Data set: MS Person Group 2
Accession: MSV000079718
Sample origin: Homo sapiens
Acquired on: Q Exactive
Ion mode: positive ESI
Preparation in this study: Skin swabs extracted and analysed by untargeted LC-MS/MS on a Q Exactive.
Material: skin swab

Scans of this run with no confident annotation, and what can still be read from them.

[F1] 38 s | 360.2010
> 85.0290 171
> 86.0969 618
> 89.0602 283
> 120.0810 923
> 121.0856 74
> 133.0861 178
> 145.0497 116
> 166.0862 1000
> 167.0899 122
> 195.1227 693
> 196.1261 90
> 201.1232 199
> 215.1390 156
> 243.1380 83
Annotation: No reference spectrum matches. Tentative formulas, best first: C17H30NO7+ (67% of fragment height). If C17H30NO7+: fragments: 243.1380 C16H19O2+, 195.1227 C8H19O5+, 166.0862 C9H12NO2+, 145.0497 C6H9O4+, 133.0861 C6H13O3+, 89.0602 C4H9O2+, 85.0290 C4H5O2+.

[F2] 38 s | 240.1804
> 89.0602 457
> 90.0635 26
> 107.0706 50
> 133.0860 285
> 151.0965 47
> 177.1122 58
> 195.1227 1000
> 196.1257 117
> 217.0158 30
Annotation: Likely 3,6,9,12-Tetraoxatetradecan-1-ol, CCOCCOCCOCCOCCO (C10H22O5, [M+NH4]+). Likely class: Organooxygen compounds. Confidence 0.73.
Possible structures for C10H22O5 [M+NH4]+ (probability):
  3,6,9,12-Tetraoxatetradecan-1-ol, CCOCCOCCOCCOCCO 73%
  other 27%
Peaks:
  m/z 195.1227 C8H19O5+
  m/z 177.1122 C8H17O4+
  m/z 151.0965 C6H15O4+
  m/z 107.0706 C4H11O3+
  m/z 89.0602 C4H9O2+

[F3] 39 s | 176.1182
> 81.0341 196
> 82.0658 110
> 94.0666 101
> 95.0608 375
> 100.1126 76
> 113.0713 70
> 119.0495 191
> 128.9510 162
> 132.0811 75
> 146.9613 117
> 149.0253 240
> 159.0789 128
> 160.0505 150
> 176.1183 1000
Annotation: Best ion formula, uncertain: C10H14N3+.

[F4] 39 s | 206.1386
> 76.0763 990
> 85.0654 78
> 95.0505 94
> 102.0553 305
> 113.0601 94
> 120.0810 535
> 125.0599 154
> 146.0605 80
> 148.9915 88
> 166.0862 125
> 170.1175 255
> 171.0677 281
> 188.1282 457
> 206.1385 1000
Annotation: Likely Dexpanthenol, CC(C)(CO)C(O)C(=O)NCCCO (C9H19NO4, [M+H]+). Confidence 0.79.
Possible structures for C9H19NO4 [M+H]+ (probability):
  Dexpanthenol, CC(C)(CO)C(O)C(=O)NCCCO 79%
  other 21%
Peaks:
  m/z 206.1385 precursor
  m/z 188.1282 C9H18NO3+
  m/z 170.1175 C9H16NO2+
  m/z 125.0599 C7H9O2+
  m/z 120.0810 C8H10N+
  m/z 113.0601 C6H9O2+
  m/z 102.0553 C4H8NO2+
  m/z 85.0654 C5H9O+
  m/z 76.0763 C3H10NO+

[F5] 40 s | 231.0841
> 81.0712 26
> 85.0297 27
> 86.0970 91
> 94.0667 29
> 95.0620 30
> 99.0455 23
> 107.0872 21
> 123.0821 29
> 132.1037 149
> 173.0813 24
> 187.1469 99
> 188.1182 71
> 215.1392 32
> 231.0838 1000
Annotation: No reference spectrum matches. No formula scored well.

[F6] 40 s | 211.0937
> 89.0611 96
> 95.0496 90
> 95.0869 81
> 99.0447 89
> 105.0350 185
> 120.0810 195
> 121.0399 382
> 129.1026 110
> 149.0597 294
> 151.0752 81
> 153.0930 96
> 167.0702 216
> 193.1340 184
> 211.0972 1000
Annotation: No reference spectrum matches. No formula scored well. Small ions: 120.0810 C8H10N+, 99.0447 C5H7O2+. Often a marker: 120.0810 (phenylalanine immonium); isomers are possible.

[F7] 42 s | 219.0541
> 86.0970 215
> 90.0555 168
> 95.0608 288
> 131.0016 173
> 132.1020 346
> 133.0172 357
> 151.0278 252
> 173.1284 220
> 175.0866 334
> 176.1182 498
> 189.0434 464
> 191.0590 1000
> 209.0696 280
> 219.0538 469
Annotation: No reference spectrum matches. No formula scored well. Neutral losses: CO to 191.0590, CH2O to 189.0434. Small ions: 95.0608 C5H7N2+, 90.0555 C3H8NO2+, 86.0970 C5H12N+. Often a marker: 86.0970 (leucine or isoleucine immonium); isomers are possible.

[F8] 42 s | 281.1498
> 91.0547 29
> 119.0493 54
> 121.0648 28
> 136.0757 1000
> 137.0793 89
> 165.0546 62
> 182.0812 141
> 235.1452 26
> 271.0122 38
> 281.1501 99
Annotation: Likely formula C14H20N2O4 ([M+H]+, ion C14H21N2O4+). Likely class: Carboxylic acids and derivatives. Confidence 0.97.
Possible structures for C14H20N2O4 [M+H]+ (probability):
  Val-Tyr, CC(C)C(N)C(=O)NC(Cc1ccc(O)cc1)C(=O)O 13%
  2-(5-aminopentanoylamino)-3-(4-hydroxyphenyl)propanoic acid, NCCCCC(=O)NC(Cc1ccc(O)cc1)C(=O)O 9%
  Tyrosyl-Valine, CC(C)C(NC(=O)C(N)Cc1ccc(O)cc1)C(=O)O 6%
  other 72%
Peaks:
  m/z 281.1501 precursor
  m/z 182.0812 C9H12NO3+
  m/z 165.0546 C9H9O3+
  m/z 136.0757 C8H10NO+
  m/z 119.0493 C8H7O+

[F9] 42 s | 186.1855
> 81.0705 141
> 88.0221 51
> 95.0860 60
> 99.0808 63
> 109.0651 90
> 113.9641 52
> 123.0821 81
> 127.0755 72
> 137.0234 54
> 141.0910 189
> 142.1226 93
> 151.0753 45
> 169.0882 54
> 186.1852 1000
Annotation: Best ion formula, uncertain: C11H24NO+. The call may need more than this one scan.

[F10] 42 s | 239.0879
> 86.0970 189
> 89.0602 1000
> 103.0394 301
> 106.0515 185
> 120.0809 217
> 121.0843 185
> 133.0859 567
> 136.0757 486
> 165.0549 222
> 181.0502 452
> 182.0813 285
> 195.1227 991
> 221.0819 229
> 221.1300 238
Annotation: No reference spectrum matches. No formula scored well. Small ions: 133.0859 C6H13O3+, 103.0394 C4H7O3+, 89.0602 C4H9O2+. Often a marker: 133.0859 (polyethylene glycol unit), 89.0602 (polyethylene glycol unit); isomers are possible.

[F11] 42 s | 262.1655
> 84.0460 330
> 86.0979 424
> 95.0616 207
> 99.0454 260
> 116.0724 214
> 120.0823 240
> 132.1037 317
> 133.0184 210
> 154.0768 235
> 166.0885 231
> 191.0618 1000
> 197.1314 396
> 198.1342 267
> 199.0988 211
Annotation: Best ion formula, uncertain: C12H24NO5+. A better scan would help confirm this. Some main peaks are unassigned, so the spectrum may be mixed.

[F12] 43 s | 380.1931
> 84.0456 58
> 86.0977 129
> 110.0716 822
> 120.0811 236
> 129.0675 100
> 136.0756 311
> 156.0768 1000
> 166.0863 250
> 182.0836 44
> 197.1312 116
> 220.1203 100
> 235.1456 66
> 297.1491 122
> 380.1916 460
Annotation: Best ion formula, uncertain: C17H26N5O5+. Confidence 0.61.
Possible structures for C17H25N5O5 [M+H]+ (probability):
  CCC(C)C(NC(=O)C1CCC(=O)N1)C(=O)NC(Cc1cnc[nH]1)C(=O)O (in silico) 12%
  other 88%
Peaks:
  m/z 380.1916 precursor
  m/z 220.1203 C10H14N5O+
  m/z 166.0863 C9H12NO2+
  m/z 156.0768 C6H10N3O2+
  m/z 136.0756 C8H10NO+
  m/z 120.0811 C8H10N+
  m/z 110.0716 C5H8N3+

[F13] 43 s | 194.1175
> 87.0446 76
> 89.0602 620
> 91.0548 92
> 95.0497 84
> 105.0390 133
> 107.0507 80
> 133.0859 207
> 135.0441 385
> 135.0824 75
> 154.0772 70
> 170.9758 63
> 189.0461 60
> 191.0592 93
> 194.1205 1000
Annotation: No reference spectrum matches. No formula scored well. Neutral losses: C3H9N to 135.0441. Small ions: 95.0497 C6H7O+, 91.0548 C7H7+, 89.0602 C4H9O2+, 87.0446 C4H7O2+. Often a marker: 89.0602 (polyethylene glycol unit); isomers are possible.

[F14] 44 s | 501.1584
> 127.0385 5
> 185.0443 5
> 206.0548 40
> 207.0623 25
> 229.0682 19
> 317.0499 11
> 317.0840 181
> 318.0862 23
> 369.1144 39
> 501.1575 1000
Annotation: Tentatively COc1cc(OC)c(OC2OC(COC3OCC(O)(CO)C3O)C(O)C(O)C2O)c(OC)c1 or a related isomer (C20H30O13, [M+Na]+). Likely class: Organooxygen compounds. Confidence 0.51.
Peaks:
  m/z 501.1575 precursor
  m/z 369.1144 C15H22NaO9+
  m/z 317.0840 C11H18NaO9+
  m/z 317.0499 C12H13O10+
  m/z 229.0682 C8H14NaO6+
  m/z 207.0623 C9H12NaO4+
  m/z 206.0548 C9H11NaO4+•

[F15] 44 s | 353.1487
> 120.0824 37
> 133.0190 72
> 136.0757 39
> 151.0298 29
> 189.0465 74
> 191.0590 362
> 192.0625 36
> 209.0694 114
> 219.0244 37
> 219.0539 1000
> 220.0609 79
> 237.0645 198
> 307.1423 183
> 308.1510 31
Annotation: [2M+Na]+ of C9H11NO2; best candidate, uncertain: Phenylalanine, NC(Cc1ccccc1)C(=O)O. This ion alone may not settle the call. Confidence 0.67.
Peaks:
  m/z 307.1423 C17H20N2NaO2+
  m/z 237.0645 C12H10N2NaO2+
  m/z 220.0609 C11H10NO4+
  m/z 219.0539 C12H8N2NaO+
  m/z 209.0694 C11H10N2NaO+
  m/z 191.0590 C11H8N2Na+
